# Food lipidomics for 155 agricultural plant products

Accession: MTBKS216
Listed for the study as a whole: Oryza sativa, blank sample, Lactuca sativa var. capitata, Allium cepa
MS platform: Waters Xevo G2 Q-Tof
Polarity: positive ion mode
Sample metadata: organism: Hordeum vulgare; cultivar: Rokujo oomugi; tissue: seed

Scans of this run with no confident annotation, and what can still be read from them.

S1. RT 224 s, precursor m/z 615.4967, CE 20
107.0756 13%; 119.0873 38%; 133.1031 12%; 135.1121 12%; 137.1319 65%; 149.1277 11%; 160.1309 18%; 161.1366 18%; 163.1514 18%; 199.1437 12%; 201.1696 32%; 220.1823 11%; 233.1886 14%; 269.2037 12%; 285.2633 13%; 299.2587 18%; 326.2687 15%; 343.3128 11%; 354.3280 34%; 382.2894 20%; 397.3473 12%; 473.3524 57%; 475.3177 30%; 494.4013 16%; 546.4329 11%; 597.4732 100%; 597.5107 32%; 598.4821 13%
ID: Best ion formula, uncertain: C39H67O5+.

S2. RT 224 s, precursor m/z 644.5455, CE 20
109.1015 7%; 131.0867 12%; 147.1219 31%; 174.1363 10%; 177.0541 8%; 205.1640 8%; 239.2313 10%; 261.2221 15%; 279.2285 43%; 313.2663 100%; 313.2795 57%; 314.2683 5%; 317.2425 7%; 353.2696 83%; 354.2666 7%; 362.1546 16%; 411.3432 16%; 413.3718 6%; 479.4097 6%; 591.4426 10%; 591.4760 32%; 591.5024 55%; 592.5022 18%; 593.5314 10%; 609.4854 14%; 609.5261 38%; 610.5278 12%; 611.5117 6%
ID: Best ion formula, uncertain: C37H74NO7+. Much of the strong signal is not assigned to this ion.

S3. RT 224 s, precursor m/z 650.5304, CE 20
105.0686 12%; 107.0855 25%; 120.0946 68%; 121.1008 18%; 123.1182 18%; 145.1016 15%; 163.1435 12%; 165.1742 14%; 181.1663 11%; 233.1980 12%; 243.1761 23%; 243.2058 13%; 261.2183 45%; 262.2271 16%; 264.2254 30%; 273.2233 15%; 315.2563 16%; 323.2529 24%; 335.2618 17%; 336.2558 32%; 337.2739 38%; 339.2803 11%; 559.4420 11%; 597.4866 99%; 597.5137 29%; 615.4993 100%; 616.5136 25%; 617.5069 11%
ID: The ion is C39H72NO6+. Class: Glycerolipids. This scan alone may not settle the call. (p = 0.94).
Fragment ions: 105.0686: C8H9+ | 107.0855: C8H11+ | 123.1182: C9H15+ | 145.1016: C11H13+ | 243.1761: C17H23O+ | 273.2233: C19H29O+ | 336.2558: C20H34NO3+ | 337.2739: C21H37O3+ | 597.4866: C39H65O4+ (loss of 2 H2O + NH3) | 615.4993: C39H67O5+ (loss of H2O + NH3)

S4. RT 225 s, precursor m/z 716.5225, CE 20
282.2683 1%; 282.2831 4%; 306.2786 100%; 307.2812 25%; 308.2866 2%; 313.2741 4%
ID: Tentatively LNAPE 16:0/N-18:2, CCCCCC=CCC=CCCCCCCCC(=O)NCCOP(=O)(O)OCC(O)COC(=O)CCCCCCCCCCCCCCC or a related isomer (C39H74NO8P, [M+H]+). Class: Glycerophospholipids. (p = 0.69).
Candidates for C39H74NO8P [M+H]+, with the chance of each: LNAPE 16:0/N-18:2, CCCCCC=CCC=CCCCCCCCC(=O)NCCOP(=O)(O)OCC(O)COC(=O)CCCCCCCCCCCCCCC (69%) | CCCCCC=CCC=CCCCCCCCC(=O)NCCOP(=O)(O)OCC(COCCCCCCCCCCCCCC)OC(C)=O (8%) | CCCCCC=CCC=CCCCCCCCC(=O)NCCOP(=O)(O)OCC(COCCCCCCCCCCC(C)C)OC(=O)CC (4%) | none of these (19%)
Fragment ions: 306.2786: C20H36NO+ | 313.2741: C19H37O3+

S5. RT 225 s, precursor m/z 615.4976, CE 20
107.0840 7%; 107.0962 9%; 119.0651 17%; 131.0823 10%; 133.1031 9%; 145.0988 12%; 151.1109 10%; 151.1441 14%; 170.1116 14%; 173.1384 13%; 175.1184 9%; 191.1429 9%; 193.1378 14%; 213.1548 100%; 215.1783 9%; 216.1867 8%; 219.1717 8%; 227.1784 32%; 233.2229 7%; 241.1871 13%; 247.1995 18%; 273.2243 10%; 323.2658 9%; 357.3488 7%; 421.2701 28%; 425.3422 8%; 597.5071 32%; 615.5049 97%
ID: Fragments with one fitting formula: 173.1384 C7H17N4O+. No formula scored well. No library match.

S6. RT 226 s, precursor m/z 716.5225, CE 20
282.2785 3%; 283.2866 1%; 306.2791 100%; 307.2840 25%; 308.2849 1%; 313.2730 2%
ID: Tentatively LNAPE 16:0/N-18:2, CCCCCC=CCC=CCCCCCCCC(=O)NCCOP(=O)(O)OCC(O)COC(=O)CCCCCCCCCCCCCCC or a related isomer (C39H74NO8P, [M+H]+). Class: Glycerophospholipids. (p = 0.69).
Candidates for C39H74NO8P [M+H]+, with the chance of each: LNAPE 16:0/N-18:2, CCCCCC=CCC=CCCCCCCCC(=O)NCCOP(=O)(O)OCC(O)COC(=O)CCCCCCCCCCCCCCC (69%) | CCCCCC=CCC=CCCCCCCCC(=O)NCCOP(=O)(O)OCC(COCCCCCCCCCCCCCC)OC(C)=O (8%) | CCCCCC=CCC=CCCCCCCCC(=O)NCCOP(=O)(O)OCC(COCCCCCCCCCCC(C)C)OC(=O)CC (4%) | none of these (19%)
Fragment ions: 306.2791: C20H36NO+

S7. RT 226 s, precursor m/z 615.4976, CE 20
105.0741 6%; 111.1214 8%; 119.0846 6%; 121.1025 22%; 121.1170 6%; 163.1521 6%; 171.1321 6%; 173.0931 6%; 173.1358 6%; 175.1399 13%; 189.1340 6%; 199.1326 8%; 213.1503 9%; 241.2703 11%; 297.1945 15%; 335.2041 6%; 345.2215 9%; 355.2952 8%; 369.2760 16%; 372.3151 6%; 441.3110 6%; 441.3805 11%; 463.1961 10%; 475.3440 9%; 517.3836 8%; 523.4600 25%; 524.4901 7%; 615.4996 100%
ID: Best ion formula, uncertain: C39H67O5+. This scan alone may not settle the call.

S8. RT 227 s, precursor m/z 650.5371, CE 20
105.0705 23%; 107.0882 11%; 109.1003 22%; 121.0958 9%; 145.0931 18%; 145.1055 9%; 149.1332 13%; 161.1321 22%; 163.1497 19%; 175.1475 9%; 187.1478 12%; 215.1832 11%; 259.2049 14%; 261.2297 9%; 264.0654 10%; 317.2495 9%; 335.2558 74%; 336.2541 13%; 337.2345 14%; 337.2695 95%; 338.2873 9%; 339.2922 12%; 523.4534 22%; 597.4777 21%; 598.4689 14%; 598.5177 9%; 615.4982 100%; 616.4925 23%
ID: The ion is C39H72NO6+. Class: Glycerolipids. This scan alone may not settle the call. (p = 0.94).
Fragment ions: 105.0705: C8H9+ | 109.1003: C8H13+ | 149.1332: C11H17+ | 161.1321: C12H17+ | 175.1475: C13H19+ | 187.1478: C14H19+ | 259.2049: C18H27O+ | 317.2495: C21H33O2+ | 335.2558: C21H35O3+ | 336.2541: C20H34NO3+ | 337.2345: C20H33O4+ | 523.4534: C36H59O2+ (loss of C3H13NO4) | 615.4982: C39H67O5+ (loss of H2O + NH3) | 616.4925: C38H66NO5+ (loss of CH6O)

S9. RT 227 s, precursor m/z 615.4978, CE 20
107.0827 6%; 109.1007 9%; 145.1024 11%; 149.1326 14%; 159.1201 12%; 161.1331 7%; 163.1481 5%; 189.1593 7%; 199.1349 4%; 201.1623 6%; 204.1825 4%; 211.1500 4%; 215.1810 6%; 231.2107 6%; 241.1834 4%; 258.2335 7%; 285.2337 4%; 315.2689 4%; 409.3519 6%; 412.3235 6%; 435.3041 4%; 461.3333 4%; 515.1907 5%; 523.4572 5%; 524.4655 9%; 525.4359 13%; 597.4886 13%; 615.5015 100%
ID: Best ion formula, uncertain: C39H67O5+.

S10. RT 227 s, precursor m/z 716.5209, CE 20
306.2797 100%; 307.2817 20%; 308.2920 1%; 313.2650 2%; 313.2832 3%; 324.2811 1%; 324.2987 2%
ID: Tentatively LNAPE 16:0/N-18:2, CCCCCC=CCC=CCCCCCCCC(=O)NCCOP(=O)(O)OCC(O)COC(=O)CCCCCCCCCCCCCCC or a related isomer (C39H74NO8P, [M+H]+). Class: Glycerophospholipids. (p = 0.68).
Candidates for C39H74NO8P [M+H]+, with the chance of each: LNAPE 16:0/N-18:2, CCCCCC=CCC=CCCCCCCCC(=O)NCCOP(=O)(O)OCC(O)COC(=O)CCCCCCCCCCCCCCC (68%) | CCCCCC=CCC=CCCCCCCCC(=O)NCCOP(=O)(O)OCC(COCCCCCCCCCCCCCC)OC(C)=O (8%) | CCCCCC=CCC=CCCCCCCCC(=O)NCCOP(=O)(O)OCC(COCCCCCCCCCCC(C)C)OC(=O)CC (4%) | none of these (20%)
Fragment ions: 306.2797: C20H36NO+

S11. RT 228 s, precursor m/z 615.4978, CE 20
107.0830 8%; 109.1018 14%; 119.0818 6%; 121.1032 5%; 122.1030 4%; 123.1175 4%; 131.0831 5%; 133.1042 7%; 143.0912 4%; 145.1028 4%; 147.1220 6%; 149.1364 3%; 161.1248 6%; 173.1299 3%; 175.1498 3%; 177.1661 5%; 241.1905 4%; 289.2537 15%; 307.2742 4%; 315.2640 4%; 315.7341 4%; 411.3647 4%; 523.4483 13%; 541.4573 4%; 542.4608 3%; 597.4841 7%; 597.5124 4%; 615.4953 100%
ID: Best ion formula, uncertain: C39H67O5+.

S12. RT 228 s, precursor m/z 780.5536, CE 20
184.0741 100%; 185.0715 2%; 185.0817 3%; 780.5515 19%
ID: Likely formula C44H78NO8P ([M+H]+, ion C44H79NO8P+). Class: Glycerophospholipids. (p = 0.86).
Fragment ions: 184.0741: C5H15NO4P+ | 780.5515: C44H79NO8P+ (precursor)

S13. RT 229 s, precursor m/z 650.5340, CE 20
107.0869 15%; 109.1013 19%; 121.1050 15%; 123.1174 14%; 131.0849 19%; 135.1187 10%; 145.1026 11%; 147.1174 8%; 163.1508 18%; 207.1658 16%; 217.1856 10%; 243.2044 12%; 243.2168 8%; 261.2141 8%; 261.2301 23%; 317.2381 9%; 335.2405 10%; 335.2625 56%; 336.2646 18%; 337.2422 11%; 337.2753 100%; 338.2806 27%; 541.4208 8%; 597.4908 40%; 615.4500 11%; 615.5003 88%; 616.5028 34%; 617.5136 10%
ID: Best ion formula, uncertain: C39H72NO6+. (p = 0.58).
Fragment ions: 107.0869: C8H11+ | 109.1013: C8H13+ | 123.1174: C9H15+ | 131.0849: C10H11+ | 145.1026: C11H13+ | 147.1174: C11H15+ | 335.2405: C17H35O6+ | 337.2753: C21H37O3+ | 597.4908: C39H65O4+ (loss of 2 H2O + NH3) | 615.5003: C39H67O5+ (loss of H2O + NH3)

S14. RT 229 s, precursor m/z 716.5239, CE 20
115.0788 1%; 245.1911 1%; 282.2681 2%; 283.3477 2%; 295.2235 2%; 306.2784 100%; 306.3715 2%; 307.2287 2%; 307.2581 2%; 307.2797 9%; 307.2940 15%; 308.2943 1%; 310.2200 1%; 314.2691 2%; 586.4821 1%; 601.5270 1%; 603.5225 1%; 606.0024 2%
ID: Tentatively LNAPE 16:0/N-18:2, CCCCCC=CCC=CCCCCCCCC(=O)NCCOP(=O)(O)OCC(O)COC(=O)CCCCCCCCCCCCCCC or a related isomer (C39H74NO8P, [M+H]+). Class: Glycerophospholipids. This scan alone may not settle the call. (p = 0.64).
Candidates for C39H74NO8P [M+H]+, with the chance of each: LNAPE 16:0/N-18:2, CCCCCC=CCC=CCCCCCCCC(=O)NCCOP(=O)(O)OCC(O)COC(=O)CCCCCCCCCCCCCCC (64%) | CCCCCC=CCC=CCCCCCCCC(=O)NCCOP(=O)(O)OCC(COCCCCCCCCCCCCCC)OC(C)=O (7%) | CCCCCC=CCC=CCCCCCCCC(=O)NCCOP(=O)(O)OCC(COCCCCCCCCCCC(C)C)OC(=O)CC (4%) | none of these (25%)
Fragment ions: 306.2784: C20H36NO+

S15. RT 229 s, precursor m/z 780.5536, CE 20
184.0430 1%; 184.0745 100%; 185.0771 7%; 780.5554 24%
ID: Likely formula C44H78NO8P ([M+H]+, ion C44H79NO8P+). Class: Glycerophospholipids. (p = 0.81)

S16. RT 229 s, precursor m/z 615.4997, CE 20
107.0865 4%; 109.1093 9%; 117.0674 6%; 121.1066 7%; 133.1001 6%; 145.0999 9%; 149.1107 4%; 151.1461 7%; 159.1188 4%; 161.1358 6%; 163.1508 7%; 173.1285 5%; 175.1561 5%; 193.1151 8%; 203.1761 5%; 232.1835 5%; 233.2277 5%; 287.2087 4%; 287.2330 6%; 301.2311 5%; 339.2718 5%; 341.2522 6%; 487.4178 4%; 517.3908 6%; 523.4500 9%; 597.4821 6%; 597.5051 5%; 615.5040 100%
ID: Best ion formula, uncertain: C39H67O5+. This scan alone may not settle the call.

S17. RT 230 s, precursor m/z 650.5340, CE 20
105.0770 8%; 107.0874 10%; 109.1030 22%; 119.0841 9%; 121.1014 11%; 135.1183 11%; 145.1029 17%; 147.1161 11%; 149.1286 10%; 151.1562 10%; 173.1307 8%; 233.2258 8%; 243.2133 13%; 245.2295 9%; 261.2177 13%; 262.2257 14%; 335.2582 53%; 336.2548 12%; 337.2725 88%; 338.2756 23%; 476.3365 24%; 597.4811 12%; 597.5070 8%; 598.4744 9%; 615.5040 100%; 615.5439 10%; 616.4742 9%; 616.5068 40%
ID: Best ion formula, uncertain: C39H72NO6+. This scan alone may not settle the call.

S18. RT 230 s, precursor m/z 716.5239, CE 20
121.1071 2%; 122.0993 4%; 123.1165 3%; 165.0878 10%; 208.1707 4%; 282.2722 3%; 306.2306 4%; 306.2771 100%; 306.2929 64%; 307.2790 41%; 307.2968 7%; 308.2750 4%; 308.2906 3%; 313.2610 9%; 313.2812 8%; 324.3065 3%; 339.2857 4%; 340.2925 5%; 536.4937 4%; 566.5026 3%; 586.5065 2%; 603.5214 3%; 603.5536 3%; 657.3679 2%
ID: Tentatively LNAPE 16:0/N-18:2, CCCCCC=CCC=CCCCCCCCC(=O)NCCOP(=O)(O)OCC(O)COC(=O)CCCCCCCCCCCCCCC or a related isomer (C39H74NO8P, [M+H]+). Class: Glycerophospholipids. This scan alone may not settle the call. (p = 0.64).
Candidates for C39H74NO8P [M+H]+, with the chance of each: LNAPE 16:0/N-18:2, CCCCCC=CCC=CCCCCCCCC(=O)NCCOP(=O)(O)OCC(O)COC(=O)CCCCCCCCCCCCCCC (64%) | CCCCCC=CCC=CCCCCCCCC(=O)NCCOP(=O)(O)OCC(COCCCCCCCCCCCCCC)OC(C)=O (7%) | CCCCCC=CCC=CCCCCCCCC(=O)NCCOP(=O)(O)OCC(COCCCCCCCCCCC(C)C)OC(=O)CC (4%) | none of these (25%)
Fragment ions: 208.1707: C13H22NO+ | 306.2771: C20H36NO+

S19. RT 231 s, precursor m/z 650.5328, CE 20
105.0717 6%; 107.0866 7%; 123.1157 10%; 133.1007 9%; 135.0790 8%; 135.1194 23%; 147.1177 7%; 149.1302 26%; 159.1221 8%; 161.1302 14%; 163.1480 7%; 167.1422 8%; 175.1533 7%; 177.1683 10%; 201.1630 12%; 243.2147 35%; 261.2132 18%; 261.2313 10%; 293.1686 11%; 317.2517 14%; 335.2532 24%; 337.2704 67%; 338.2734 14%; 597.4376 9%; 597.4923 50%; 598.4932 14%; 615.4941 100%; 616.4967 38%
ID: The ion is C39H72NO6+. This scan alone may not settle the call.
